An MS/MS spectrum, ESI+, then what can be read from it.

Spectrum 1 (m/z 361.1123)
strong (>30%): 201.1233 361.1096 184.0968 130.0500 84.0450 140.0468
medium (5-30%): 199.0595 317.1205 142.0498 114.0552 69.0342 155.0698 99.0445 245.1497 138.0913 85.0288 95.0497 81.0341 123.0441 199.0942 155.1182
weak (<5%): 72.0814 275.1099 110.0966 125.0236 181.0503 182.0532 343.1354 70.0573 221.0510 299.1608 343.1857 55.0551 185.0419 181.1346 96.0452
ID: Mass differences fit C6H10O5 to 199.0595. Small ions: 155.1182 C8H15N2O+, 142.0498 C6H8NO3+, 138.0913 C8H12NO+, 130.0500 C5H8NO3+, 123.0441 C7H7O2+, 114.0552 C5H8NO2+, 99.0445 C5H7O2+, 95.0497 C6H7O+, 85.0288 C4H5O2+, 84.0450 C4H6NO+, 81.0341 C5H5O+, 69.0342 C4H5O+. Energy setting: 27.5.

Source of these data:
Study organism: Stachyurus yunnanensis
MS platform: Q Exactive
Project: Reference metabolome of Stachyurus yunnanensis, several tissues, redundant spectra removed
